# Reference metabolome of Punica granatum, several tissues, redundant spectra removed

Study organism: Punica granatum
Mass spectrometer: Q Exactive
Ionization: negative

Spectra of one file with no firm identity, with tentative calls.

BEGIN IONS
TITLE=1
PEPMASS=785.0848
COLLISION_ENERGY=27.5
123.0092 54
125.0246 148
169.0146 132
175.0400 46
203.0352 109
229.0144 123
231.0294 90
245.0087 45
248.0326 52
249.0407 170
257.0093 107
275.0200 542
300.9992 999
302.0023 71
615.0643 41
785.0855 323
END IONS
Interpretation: Likely formula C34H26O22 ([M-H]-, ion C34H25O22-). Estimated probability 0.99.
Annotated peaks: 785.0855 C34H25O22- (precursor) | 615.0643 C27H19O17- (loss of C7H6O5) | 275.0200 C13H7O7- | 249.0407 C12H9O6- | 231.0294 C12H7O5- | 203.0352 C11H7O4- | 175.0400 C10H7O3- | 169.0146 C7H5O5- | 125.0246 C6H5O3-
Ranked candidates for C34H26O22 [M-H]-: 9% Tellimagrandin I, O=CC(OC(=O)c1cc(O)c(O)c(O)c1)C(OC(=O)c1cc(O)c(O)c(O)c1)C1OC(=O)c2cc(O)c(O)c(O)c2-c2c(cc(O)c(O)c2O)C(=O)OCC1O | 6% O=C(OCC1OC(OC(=O)c2cc(O)c(O)c(O)c2)C(O)C2OC(=O)c3cc(O)c(O)c(O)c3-c3c(cc(O)c(O)c3O)C(=O)OC12)c1cc(O)c(O)c(O)c1 | 85% not listed

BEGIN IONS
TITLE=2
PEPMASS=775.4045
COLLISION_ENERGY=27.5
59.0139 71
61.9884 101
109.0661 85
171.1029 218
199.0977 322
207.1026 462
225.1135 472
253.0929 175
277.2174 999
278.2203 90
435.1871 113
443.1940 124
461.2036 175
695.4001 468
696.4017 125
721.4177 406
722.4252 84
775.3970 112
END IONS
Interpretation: Fragments with one fitting formula: 171.1029 C9H15O3-, 109.0661 C7H9O-, 59.0139 C2H3O2-. No formula scored well. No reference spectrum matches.

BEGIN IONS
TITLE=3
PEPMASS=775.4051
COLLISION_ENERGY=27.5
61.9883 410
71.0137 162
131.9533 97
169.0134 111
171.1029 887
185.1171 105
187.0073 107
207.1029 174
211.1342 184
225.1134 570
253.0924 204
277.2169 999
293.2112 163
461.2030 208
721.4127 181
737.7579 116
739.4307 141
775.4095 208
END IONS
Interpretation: Neutral losses: HCl to 739.4307. Fragments with one fitting formula: 171.1029 C9H15O3-, 71.0137 C3H3O2-. No formula scored well. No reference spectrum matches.

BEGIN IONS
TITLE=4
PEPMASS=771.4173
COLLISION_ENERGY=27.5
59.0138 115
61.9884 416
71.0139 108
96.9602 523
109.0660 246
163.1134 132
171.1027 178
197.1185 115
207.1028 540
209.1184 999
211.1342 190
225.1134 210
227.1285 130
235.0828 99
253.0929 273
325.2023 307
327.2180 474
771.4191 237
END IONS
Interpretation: Fragments with one fitting formula: 171.1027 C9H15O3-, 163.1134 C11H15O-, 109.0660 C7H9O-, 71.0139 C3H3O2-, 59.0138 C2H3O2-. No formula scored well. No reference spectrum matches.

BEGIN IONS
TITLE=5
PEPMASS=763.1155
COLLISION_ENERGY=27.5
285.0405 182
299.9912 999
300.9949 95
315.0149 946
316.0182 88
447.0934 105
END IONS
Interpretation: Tentative composition C36H27O19-. Estimated probability 0.64.
Annotated peaks: 447.0934 C21H19O11- | 285.0405 C15H9O6-

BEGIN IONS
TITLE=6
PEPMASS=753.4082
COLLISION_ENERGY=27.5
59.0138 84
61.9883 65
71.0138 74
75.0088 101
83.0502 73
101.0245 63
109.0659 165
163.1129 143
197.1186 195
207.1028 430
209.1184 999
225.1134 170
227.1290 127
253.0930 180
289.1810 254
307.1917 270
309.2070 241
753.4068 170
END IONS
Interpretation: Fragments with one fitting formula: 163.1129 C11H15O-, 109.0659 C7H9O-, 101.0245 C4H5O3-, 83.0502 C5H7O-, 75.0088 C2H3O3-, 71.0138 C3H3O2-, 59.0138 C2H3O2-. Candidate ion formulas, none certain: C39H61O14- (97% of fragment height). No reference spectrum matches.

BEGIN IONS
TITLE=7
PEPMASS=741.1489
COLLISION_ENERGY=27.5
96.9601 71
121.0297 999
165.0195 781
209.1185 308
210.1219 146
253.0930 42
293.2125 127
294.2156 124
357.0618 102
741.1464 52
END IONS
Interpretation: Tentatively O=C(O)c1ccc(C(=O)OCCOC(=O)c2ccc(C(=O)OCCOC(=O)c3ccc(C(=O)OCCOC(=O)c4ccc(C(=O)O)cc4)cc3)cc2)cc1 (C38H30O16, [M-H]-). Estimated probability 0.52.
Annotated peaks: 741.1464 C38H29O16- (precursor) | 357.0618 C18H13O8- | 165.0195 C8H5O4- | 121.0297 C7H5O2-
Ranked candidates for C38H30O16 [M-H]-: 52% O=C(O)c1ccc(C(=O)OCCOC(=O)c2ccc(C(=O)OCCOC(=O)c3ccc(C(=O)OCCOC(=O)c4ccc(C(=O)O)cc4)cc3)cc2)cc1 | 3% O=C(O)c1cccc(C(=O)OCCOC(=O)c2cccc(C(=O)OCCOC(=O)c3cccc(C(=O)OCCOC(=O)c4cccc(C(=O)O)c4)c3)c2)c1 (in silico) | 45% not listed

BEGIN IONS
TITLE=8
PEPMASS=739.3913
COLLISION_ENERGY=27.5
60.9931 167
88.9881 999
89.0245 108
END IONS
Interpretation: Tentative composition C38H59O14-. Estimated probability 0.57.
Annotated peaks: 89.0245 C3H5O3- | 88.9881 C2HO4- | 60.9931 CHO3-

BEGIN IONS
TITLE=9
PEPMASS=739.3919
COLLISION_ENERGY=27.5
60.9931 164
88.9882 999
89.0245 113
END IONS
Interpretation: Tentative composition C38H59O14-. Estimated probability 0.57.
Annotated peaks: 89.0245 C3H5O3- | 88.9882 C2HO4- | 60.9931 CHO3-

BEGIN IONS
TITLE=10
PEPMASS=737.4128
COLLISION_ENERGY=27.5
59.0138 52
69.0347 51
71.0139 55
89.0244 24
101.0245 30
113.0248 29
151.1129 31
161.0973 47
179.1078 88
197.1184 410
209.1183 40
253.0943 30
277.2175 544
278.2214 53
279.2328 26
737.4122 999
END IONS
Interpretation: Likely formula C39H62O13 ([M-H]-, ion C39H61O13-). Estimated probability 0.77.
Annotated peaks: 737.4122 C39H61O13- (precursor) | 279.2328 C18H31O2- | 277.2175 C18H29O2- | 253.0943 C9H17O8- | 209.1183 C12H17O3- | 197.1184 C11H17O3- | 179.1078 C11H15O2- | 161.0973 C11H13O- | 151.1129 C10H15O- | 113.0248 C5H5O3- | 101.0245 C4H5O3- | 89.0244 C3H5O3- | 71.0139 C3H3O2- | 69.0347 C4H5O- | 59.0138 C2H3O2-

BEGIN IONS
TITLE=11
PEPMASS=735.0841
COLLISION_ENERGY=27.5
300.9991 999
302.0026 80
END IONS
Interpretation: Likely formula C34H24O19 ([M-H]-, ion C34H23O19-). Likely class: Tannins. Estimated probability 0.71.

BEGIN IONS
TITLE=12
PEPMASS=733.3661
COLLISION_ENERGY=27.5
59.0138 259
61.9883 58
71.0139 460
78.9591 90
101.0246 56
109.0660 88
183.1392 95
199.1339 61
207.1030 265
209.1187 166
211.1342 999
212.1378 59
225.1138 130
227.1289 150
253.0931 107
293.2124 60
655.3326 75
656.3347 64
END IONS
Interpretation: Fragments with one fitting formula: 109.0660 C7H9O-, 101.0246 C4H5O3-, 71.0139 C3H3O2-, 59.0138 C2H3O2-. No formula scored well. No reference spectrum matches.

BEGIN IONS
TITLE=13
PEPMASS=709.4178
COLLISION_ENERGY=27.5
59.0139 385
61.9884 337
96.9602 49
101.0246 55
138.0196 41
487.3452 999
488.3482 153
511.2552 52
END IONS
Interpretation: The ion is C38H61O12-.

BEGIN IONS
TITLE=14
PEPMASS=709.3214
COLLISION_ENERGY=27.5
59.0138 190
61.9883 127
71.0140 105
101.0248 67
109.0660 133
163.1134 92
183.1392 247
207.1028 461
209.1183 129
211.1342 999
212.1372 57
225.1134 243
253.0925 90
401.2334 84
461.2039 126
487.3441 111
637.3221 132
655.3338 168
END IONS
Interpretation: Tentative composition C33H54ClO14-. Estimated probability 0.56.
Annotated peaks: 655.3338 C33H51O13- (loss of H3ClO) | 487.3441 C30H47O5- | 461.2039 C21H33O11- | 253.0925 C9H17O8- | 225.1134 C12H17O4- | 211.1342 C12H19O3- | 209.1183 C12H17O3- | 207.1028 C12H15O3- | 183.1392 C11H19O2- | 163.1134 C11H15O- | 109.0660 C7H9O- | 101.0248 C4H5O3- | 71.0140 C3H3O2- | 59.0138 C2H3O2-

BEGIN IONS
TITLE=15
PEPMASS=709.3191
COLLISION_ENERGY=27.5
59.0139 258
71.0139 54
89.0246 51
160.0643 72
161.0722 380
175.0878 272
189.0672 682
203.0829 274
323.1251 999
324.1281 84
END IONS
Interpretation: Fragments with one fitting formula: 89.0246 C3H5O3-, 71.0139 C3H3O2-, 59.0139 C2H3O2-. Candidate ion formulas, none certain: C34H49N2O14- (91% of fragment height). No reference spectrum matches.

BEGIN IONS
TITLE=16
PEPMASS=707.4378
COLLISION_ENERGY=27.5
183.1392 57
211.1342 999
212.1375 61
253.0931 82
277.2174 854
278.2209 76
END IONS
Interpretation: Candidate ion formulas, none certain: C39H63O11- (88% of fragment height). If C39H63O11-: peaks explained: 277.2174 C18H29O2-, 253.0931 C9H17O8-, 211.1342 C12H19O3-, 183.1392 C11H19O2-. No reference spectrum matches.

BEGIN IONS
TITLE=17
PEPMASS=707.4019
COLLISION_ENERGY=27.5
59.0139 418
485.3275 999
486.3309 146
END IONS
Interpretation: Likely formula C36H56O10 ([M+CH3COO]-, ion C38H59O12-). Likely class: Prenol lipids. Estimated probability 0.82.
Annotated peaks: 485.3275 C30H45O5- | 59.0139 C2H3O2-

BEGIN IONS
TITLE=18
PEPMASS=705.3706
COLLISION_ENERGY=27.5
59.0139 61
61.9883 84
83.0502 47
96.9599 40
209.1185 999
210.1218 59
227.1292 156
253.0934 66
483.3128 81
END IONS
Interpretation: Tentative composition C34H57O15-. Estimated probability 0.51.
Annotated peaks: 253.0934 C9H17O8- | 227.1292 C12H19O4- | 209.1185 C12H17O3- | 83.0502 C5H7O- | 59.0139 C2H3O2-

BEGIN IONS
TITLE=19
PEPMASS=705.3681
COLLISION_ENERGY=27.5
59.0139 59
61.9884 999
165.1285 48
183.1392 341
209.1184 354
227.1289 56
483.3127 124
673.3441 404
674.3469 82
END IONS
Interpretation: Tentative composition C34H57O15-.

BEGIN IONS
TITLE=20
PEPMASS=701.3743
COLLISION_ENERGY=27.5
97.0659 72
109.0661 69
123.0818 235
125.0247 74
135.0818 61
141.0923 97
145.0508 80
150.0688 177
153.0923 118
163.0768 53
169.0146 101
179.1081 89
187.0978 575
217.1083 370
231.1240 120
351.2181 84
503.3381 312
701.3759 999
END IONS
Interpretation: Likely formula C35H58O14 ([M-H]-, ion C35H57O14-). Estimated probability 0.76.
Annotated peaks: 701.3759 C35H57O14- (precursor) | 503.3381 C30H47O6- (loss of C5H10O8) | 351.2181 C20H31O5- | 231.1240 C11H19O5- | 217.1083 C10H17O5- | 187.0978 C9H15O4- | 179.1081 C11H15O2- | 169.0146 C7H5O5- | 163.0768 C10H11O2- | 153.0923 C9H13O2- | 150.0688 C9H10O2-• | 145.0508 C6H9O4- | 141.0923 C8H13O2- | 135.0818 C9H11O- | 125.0247 C6H5O3- | 123.0818 C8H11O- | 109.0661 C7H9O- | 97.0659 C6H9O-

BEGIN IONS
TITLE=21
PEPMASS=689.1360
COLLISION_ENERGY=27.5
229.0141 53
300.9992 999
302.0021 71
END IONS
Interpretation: Tentative composition C31H29O18-. Estimated probability 0.65.

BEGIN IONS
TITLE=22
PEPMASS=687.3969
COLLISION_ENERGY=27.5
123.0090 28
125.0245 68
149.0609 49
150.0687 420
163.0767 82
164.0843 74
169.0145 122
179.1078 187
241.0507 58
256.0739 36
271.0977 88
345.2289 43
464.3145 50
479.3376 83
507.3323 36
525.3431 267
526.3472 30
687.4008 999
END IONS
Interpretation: Candidate ion formulas, none certain: C35H59O13- (91% of fragment height). If C35H59O13-: fragment formulas: 525.3431 C29H49O8-, 507.3323 C29H47O7-, 479.3376 C28H47O6-, 345.2289 C18H33O6-, 271.0977 C16H15O4-, 241.0507 C14H9O4-, 179.1078 C11H15O2-, 169.0145 C7H5O5-, 163.0767 C10H11O2-, 149.0609 C9H9O2-, 125.0245 C6H5O3-. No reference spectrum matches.

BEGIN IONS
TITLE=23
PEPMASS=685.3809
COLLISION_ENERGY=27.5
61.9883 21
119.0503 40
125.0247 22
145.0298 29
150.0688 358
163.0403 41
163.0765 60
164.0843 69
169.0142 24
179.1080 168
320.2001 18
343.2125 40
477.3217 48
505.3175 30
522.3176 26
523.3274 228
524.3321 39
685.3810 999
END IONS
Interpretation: Tentative composition C35H57O13-. Estimated probability 0.81.
Annotated peaks: 685.3810 C35H57O13- (precursor) | 523.3274 C29H47O8- (loss of C6H10O5) | 505.3175 C29H45O7- (loss of C6H12O6) | 477.3217 C28H45O6- | 343.2125 C18H31O6- | 179.1080 C11H15O2- | 169.0142 C7H5O5- | 164.0843 C10H12O2-• | 163.0765 C10H11O2- | 163.0403 C9H7O3- | 150.0688 C9H10O2-• | 145.0298 C9H5O2- | 125.0247 C6H5O3- | 119.0503 C8H7O-

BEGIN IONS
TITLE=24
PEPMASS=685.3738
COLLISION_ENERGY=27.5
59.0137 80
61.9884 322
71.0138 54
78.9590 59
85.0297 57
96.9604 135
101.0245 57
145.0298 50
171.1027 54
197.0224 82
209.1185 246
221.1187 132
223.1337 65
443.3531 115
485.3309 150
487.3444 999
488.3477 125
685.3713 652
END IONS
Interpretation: Candidate ion formulas, none certain: C34H57N2O10S- (92% of fragment height). If C34H57N2O10S-: main product ions: 487.3444 C30H47O5-, 485.3309 C27H49O5S-, 443.3531 C29H47O3-, 223.1337 C13H19O3-, 221.1187 C13H17O3-, 209.1185 C12H17O3-, 171.1027 C9H15O3-, 145.0298 C9H5O2-, 101.0245 C4H5O3-, 96.9604 HO4S-, 85.0297 C4H5O2-, 71.0138 C3H3O2-, 59.0137 C2H3O2-. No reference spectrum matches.

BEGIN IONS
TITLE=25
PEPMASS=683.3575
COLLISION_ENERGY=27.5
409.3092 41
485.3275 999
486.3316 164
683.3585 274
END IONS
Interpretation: Likely formula C36H56O10 ([M+Cl]-, ion C36H56ClO10-). Likely class: Prenol lipids. Estimated probability 0.89.
Annotated peaks: 683.3585 C36H56ClO10- (precursor) | 485.3275 C30H45O5- (loss of C6H11ClO5) | 409.3092 C22H46ClO4-
